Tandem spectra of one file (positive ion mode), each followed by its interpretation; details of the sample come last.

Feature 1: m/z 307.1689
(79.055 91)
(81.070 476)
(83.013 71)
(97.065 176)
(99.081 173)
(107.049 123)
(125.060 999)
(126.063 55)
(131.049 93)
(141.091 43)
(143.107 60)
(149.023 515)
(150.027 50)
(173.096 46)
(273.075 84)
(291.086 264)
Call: Ion formula C21H23O2+; adduct and structure open. A better scan would help confirm this. RT = 3.3 min.
Annotated peaks: 173.096: C12H13O+; 143.107: C8H15O2+; 141.091: C8H13O2+; 131.049: C9H7O+; 125.060: C7H9O2+; 107.049: C7H7O+; 99.081: C6H11O+; 97.065: C6H9O+; 83.013: C4H3O2+; 81.070: C6H9+; 79.055: C6H7+

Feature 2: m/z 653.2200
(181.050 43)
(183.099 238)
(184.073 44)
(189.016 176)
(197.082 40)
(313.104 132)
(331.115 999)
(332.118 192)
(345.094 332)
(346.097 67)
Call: Ion formula probably C32H38NaO13+. RT = 3.2 min.
Annotated peaks: 345.094: C16H18NaO7+; 331.115: C16H20NaO6+; 313.104: C16H18NaO5+; 197.082: C10H13O4+; 189.016: C8H6NaO4+; 183.099: C8H16NaO3+; 181.050: C9H9O4+

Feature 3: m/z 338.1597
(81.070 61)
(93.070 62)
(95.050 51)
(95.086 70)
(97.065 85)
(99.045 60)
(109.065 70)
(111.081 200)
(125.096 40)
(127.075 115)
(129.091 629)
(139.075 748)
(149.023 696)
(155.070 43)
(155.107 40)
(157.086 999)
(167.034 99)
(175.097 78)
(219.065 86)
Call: Ion C17H24NO6+, likely [M+NH4]+ of C17H20O6; structure open. RT = 3.3 min.
Annotated peaks: 219.065: C12H11O4+; 175.097: C8H15O4+; 167.034: C8H7O4+; 157.086: C8H13O3+; 155.107: C9H15O2+; 155.070: C8H11O3+; 139.075: C8H11O2+; 129.091: C7H13O2+; 127.075: C7H11O2+; 111.081: C7H11O+; 109.065: C7H9O+; 99.045: C5H7O2+; 97.065: C6H9O+; 95.086: C7H11+; 95.050: C6H7O+; 93.070: C7H9+; 81.070: C6H9+

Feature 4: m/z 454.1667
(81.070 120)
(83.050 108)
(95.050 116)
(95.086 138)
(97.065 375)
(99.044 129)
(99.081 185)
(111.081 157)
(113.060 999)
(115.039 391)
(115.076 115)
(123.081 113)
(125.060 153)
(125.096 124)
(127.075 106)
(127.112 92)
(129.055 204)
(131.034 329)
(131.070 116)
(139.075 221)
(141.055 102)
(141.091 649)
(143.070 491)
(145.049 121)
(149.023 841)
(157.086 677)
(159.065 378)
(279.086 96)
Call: Low-mass fragments fit 157.086 C8H13O3+, 143.070 C7H11O3+, 141.091 C8H13O2+, 141.055 C7H9O3+, 131.070 C6H11O3+, 129.055 C6H9O3+, 127.112 C8H15O+, 127.075 C7H11O2+, 125.060 C7H9O2+, 115.076 C6H11O2+, 115.039 C5H7O3+, 113.060 C6H9O2+, 111.081 C7H11O+, 99.081 C6H11O+, 99.044 C5H7O2+, 97.065 C6H9O+, 95.086 C7H11+, 95.050 C6H7O+, 83.050 C5H7O+, 81.070 C6H9+. Formula: undetermined. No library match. RT = 3.3 min

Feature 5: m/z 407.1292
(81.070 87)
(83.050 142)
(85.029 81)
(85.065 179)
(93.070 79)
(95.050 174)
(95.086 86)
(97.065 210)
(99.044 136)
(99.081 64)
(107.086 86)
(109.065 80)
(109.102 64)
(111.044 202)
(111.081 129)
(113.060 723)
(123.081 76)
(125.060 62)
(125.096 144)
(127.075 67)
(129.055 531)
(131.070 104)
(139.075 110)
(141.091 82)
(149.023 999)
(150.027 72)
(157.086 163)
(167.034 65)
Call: Candidate ion formulas, none certain: C15H23N2O11+ 0.74. If right, neutral C15H22N2O11, [M+H]+. Assuming C15H23N2O11+: peaks explained: 167.034 C8H7O4+, 157.086 C8H13O3+, 141.091 C8H13O2+, 139.075 C8H11O2+, 131.070 C6H11O3+, 129.055 C6H9O3+, 127.075 C7H11O2+, 125.060 C7H9O2+, 113.060 C6H9O2+, 111.081 C7H11O+, 111.044 C6H7O2+, 109.102 C8H13+, 109.065 C7H9O+, 107.086 C8H11+, 99.081 C6H11O+, 99.044 C5H7O2+, 97.065 C6H9O+, 95.086 C7H11+, 95.050 C6H7O+, 93.070 C7H9+, 85.065 C5H9O+, 85.029 C4H5O2+, 83.050 C5H7O+, 81.070 C6H9+. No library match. RT = 3.2 min

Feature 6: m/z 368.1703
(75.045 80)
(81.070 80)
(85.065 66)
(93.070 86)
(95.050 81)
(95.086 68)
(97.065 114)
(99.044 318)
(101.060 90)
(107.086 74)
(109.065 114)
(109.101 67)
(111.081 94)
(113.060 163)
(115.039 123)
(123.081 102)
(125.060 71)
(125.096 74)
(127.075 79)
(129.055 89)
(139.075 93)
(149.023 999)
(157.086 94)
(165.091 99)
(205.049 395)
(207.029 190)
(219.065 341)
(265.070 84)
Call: Ion formula probably C18H26NO7+. RT = 3.3 min.
Annotated peaks: 265.070: C13H13O6+; 219.065: C12H11O4+; 207.029: C10H7O5+; 205.049: C11H9O4+; 165.091: C10H13O2+; 157.086: C8H13O3+; 139.075: C8H11O2+; 129.055: C6H9O3+; 127.075: C7H11O2+; 125.060: C7H9O2+; 115.039: C5H7O3+; 113.060: C6H9O2+; 111.081: C7H11O+; 109.101: C8H13+; 109.065: C7H9O+; 107.086: C8H11+; 101.060: C5H9O2+; 99.044: C5H7O2+; 97.065: C6H9O+; 95.086: C7H11+; 95.050: C6H7O+; 93.070: C7H9+; 85.065: C5H9O+; 81.070: C6H9+; 75.045: C3H7O2+

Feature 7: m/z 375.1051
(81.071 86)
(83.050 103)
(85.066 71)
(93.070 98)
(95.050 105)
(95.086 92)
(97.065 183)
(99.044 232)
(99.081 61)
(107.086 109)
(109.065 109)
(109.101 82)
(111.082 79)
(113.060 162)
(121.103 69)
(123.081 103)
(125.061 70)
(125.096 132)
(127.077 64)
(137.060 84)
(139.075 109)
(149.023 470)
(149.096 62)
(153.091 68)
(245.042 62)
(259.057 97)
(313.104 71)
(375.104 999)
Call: Ion formula probably C17H20NaO8+. RT = 3.2 min.
Annotated peaks: 375.104: C17H20NaO8+ precursor; 313.104: C16H18NaO5+ (CH2O3 lost); 259.057: C12H12NaO5+; 245.042: C11H10NaO5+; 153.091: C9H13O2+; 149.096: C10H13O+; 139.075: C8H11O2+; 137.060: C8H9O2+; 113.060: C6H9O2+; 109.101: C8H13+; 109.065: C7H9O+; 107.086: C8H11+; 99.081: C6H11O+; 99.044: C5H7O2+; 97.065: C6H9O+; 95.086: C7H11+; 95.050: C6H7O+; 93.070: C7H9+; 83.050: C5H7O+

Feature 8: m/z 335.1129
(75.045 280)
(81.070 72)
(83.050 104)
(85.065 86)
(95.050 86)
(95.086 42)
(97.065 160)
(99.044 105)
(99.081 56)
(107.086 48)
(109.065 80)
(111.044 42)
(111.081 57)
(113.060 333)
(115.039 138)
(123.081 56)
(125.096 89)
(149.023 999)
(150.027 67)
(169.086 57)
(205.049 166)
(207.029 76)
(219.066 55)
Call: Ion formula probably C17H19O7+. RT = 3.2 min.
Annotated peaks: 219.066: C12H11O4+; 207.029: C10H7O5+; 205.049: C11H9O4+; 169.086: C9H13O3+; 115.039: C5H7O3+; 113.060: C6H9O2+; 111.081: C7H11O+; 111.044: C6H7O2+; 109.065: C7H9O+; 107.086: C8H11+; 99.081: C6H11O+; 99.044: C5H7O2+; 97.065: C6H9O+; 95.086: C7H11+; 95.050: C6H7O+; 85.065: C5H9O+; 83.050: C5H7O+; 81.070: C6H9+; 75.045: C3H7O2+

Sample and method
Organism listed for the study: Bike
Mass spectrometer: Q Exactive
Study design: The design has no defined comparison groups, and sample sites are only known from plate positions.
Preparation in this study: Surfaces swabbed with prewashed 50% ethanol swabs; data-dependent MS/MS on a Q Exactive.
Sample: material: swab of bike, helmet or lock surface; extract: 50% ethanol swab; setting: bike and helmet surfaces
Title: Wide MS Course Human Habitat Group 1
Accession: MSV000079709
